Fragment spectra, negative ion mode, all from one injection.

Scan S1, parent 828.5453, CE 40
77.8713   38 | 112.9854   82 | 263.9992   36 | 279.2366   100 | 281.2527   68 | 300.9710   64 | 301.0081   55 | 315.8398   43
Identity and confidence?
Composition C42H77F3NO11-; not identified further. This ion alone may not settle the call. The spectrum may be mixed. RT 706 s.

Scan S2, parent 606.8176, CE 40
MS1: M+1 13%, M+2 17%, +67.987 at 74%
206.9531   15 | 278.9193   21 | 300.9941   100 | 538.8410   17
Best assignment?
Reads as inorganic or metal-containing ion. This scan alone may not settle the call. Estimated probability 0.78. RT 708 s.

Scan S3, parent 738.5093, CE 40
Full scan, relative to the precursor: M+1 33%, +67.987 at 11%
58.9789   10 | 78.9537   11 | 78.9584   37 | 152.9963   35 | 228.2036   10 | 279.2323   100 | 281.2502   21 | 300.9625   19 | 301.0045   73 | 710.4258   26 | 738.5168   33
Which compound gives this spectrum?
Composition C41H73NO8P-; not identified further. This scan alone may not settle the call. RT 706 s.

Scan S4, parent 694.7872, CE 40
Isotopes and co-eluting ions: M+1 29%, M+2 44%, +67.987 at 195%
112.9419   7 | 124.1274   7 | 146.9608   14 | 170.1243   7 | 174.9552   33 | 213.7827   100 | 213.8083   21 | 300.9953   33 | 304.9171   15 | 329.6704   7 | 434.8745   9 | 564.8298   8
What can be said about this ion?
Reads as inorganic or metal-containing ion. Estimated probability 0.65. RT 708 s.

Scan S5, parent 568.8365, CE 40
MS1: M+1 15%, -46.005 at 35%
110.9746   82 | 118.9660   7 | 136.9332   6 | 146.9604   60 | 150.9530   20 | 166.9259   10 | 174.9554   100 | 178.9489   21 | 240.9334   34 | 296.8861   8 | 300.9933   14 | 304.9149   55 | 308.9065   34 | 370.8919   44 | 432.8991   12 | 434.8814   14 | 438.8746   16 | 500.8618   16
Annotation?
Reads as inorganic or metal-containing ion. Estimated probability 0.80. RT 709 s.

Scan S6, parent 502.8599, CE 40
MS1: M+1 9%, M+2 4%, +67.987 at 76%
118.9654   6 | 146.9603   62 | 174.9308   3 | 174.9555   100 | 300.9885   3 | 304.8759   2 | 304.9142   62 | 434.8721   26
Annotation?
Reads as inorganic or metal-containing ion. Estimated probability 0.80. RT 708 s.

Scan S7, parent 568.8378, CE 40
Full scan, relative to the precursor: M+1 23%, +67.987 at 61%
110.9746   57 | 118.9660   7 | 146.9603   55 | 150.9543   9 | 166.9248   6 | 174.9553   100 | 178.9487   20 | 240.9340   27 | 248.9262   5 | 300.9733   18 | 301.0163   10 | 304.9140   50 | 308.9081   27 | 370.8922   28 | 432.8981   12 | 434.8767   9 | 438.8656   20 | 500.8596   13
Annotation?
Reads as inorganic or metal-containing ion. Estimated probability 0.80. RT 708 s.

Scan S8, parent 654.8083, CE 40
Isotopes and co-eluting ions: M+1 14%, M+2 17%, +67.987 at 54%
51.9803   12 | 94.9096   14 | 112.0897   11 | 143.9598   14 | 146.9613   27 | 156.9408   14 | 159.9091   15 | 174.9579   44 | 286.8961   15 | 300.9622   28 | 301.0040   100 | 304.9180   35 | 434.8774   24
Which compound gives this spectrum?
Reads as inorganic or metal-containing ion. Estimated probability 0.65. RT 706 s.

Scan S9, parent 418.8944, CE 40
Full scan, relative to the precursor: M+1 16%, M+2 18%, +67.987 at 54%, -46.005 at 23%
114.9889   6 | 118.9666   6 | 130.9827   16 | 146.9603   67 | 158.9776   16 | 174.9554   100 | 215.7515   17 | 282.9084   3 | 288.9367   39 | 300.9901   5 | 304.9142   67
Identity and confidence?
Reads as inorganic or metal-containing ion. Estimated probability 0.80. RT 709 s.

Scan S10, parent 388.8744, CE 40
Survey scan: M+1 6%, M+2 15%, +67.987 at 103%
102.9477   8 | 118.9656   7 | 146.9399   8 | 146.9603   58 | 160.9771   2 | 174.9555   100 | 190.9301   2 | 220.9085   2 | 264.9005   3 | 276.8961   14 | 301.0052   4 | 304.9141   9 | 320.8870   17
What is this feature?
Reads as inorganic or metal-containing ion. Estimated probability 0.80. RT 705 s.

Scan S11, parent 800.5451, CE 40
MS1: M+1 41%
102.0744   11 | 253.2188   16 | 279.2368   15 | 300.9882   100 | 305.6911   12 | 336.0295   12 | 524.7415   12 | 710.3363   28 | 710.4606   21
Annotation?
Ion formula probably C43H79NO10P-. RT 709 s.

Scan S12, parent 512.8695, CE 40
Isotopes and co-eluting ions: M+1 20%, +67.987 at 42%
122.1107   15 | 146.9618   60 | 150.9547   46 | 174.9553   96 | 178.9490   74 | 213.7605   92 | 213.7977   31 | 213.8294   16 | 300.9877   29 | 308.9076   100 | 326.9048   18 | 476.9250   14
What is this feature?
Reads as inorganic or metal-containing ion. Estimated probability 0.80. RT 706 s.

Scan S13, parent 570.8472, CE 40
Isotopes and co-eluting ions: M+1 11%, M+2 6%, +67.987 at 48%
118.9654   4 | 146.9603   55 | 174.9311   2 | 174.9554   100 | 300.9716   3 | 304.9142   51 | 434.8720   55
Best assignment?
Reads as inorganic or metal-containing ion. Estimated probability 0.80. RT 708 s.

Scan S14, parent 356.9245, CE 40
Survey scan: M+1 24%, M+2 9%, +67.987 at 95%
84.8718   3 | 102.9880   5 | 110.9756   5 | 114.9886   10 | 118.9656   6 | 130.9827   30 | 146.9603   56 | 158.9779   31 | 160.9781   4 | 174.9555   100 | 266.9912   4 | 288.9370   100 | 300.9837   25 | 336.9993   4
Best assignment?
Reads as inorganic or metal-containing ion. Estimated probability 0.80. RT 705 s.

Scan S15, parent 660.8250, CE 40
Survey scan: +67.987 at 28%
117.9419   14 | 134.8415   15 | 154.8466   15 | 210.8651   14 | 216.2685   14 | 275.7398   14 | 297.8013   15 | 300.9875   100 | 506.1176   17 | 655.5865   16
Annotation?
Reads as inorganic or metal-containing ion. Estimated probability 0.65. RT 707 s.

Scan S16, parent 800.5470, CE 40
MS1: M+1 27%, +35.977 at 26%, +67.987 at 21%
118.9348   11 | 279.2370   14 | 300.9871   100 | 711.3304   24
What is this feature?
Ion formula probably C43H79NO10P-. This scan alone may not settle the call. RT 710 s.

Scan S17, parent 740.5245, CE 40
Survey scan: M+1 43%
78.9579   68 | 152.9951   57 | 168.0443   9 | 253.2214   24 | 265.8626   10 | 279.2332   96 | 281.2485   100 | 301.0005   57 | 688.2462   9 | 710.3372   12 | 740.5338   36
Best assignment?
Composition C41H75NO8P-; not identified further. This scan alone may not settle the call. RT 706 s.

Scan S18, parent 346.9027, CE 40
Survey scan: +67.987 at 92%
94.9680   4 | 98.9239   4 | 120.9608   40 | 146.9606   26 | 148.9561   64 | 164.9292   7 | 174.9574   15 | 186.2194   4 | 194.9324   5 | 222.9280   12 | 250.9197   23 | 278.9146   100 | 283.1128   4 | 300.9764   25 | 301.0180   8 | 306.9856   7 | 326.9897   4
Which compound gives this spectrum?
Reads as inorganic or metal-containing ion. Estimated probability 0.80. RT 705 s.

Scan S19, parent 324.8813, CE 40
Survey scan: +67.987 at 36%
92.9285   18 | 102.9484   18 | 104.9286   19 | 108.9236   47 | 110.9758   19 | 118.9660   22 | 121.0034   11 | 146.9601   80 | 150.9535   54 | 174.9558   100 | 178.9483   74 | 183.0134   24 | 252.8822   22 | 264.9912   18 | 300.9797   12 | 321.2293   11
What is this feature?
Reads as inorganic or metal-containing ion. Estimated probability 0.80. RT 706 s.

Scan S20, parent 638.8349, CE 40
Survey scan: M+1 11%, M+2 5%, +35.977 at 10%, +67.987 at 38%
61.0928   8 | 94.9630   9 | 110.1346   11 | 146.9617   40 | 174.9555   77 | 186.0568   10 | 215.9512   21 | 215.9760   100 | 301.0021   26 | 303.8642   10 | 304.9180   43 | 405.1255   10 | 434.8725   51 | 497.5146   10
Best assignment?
Reads as inorganic or metal-containing ion. Estimated probability 0.65. RT 708 s.

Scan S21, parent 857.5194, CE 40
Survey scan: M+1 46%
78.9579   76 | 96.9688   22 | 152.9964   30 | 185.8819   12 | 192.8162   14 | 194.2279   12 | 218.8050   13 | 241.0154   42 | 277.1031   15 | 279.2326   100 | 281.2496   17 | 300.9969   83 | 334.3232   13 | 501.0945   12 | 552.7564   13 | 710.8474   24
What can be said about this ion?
Ion formula probably C45H78O13P-. This scan alone may not settle the call. RT 708 s.

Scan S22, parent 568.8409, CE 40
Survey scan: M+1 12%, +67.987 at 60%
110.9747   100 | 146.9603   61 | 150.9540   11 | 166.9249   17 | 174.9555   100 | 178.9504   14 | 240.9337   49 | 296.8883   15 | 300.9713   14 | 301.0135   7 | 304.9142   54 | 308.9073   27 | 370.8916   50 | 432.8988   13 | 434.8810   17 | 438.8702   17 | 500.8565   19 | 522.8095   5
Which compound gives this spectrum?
Reads as inorganic or metal-containing ion. Estimated probability 0.80. RT 710 s.

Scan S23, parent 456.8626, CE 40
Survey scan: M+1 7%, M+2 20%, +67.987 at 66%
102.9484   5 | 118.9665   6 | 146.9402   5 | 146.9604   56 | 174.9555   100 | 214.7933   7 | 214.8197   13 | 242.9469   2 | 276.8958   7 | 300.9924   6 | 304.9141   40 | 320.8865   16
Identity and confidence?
Reads as inorganic or metal-containing ion. Estimated probability 0.80. RT 705 s.

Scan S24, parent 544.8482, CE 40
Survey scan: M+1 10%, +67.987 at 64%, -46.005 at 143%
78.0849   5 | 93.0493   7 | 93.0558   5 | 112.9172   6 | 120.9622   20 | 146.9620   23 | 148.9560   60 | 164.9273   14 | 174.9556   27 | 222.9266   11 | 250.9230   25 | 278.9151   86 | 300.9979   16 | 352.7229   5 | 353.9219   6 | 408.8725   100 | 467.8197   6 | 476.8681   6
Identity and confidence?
Reads as inorganic or metal-containing ion. Estimated probability 0.80. RT 707 s.

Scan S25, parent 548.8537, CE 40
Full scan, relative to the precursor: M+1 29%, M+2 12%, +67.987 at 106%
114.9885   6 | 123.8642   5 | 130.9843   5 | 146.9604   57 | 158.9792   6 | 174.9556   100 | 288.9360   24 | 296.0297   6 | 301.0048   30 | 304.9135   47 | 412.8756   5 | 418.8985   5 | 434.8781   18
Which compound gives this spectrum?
Reads as inorganic or metal-containing ion. Estimated probability 0.80. RT 707 s.

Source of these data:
Sample origin: Triticum aestivum
MS platform: Thermo Q Exactive HF-X Orbitrap
Run details: extract: 80% methanol; material: grain; method: negative polarity, C18; strain: Zhoumai 22; chromatography: Reversed phase; Thermo Hypersil GOLD C18 (100 x 2.1mm, 1.9um); sample source: wheat grains
Title: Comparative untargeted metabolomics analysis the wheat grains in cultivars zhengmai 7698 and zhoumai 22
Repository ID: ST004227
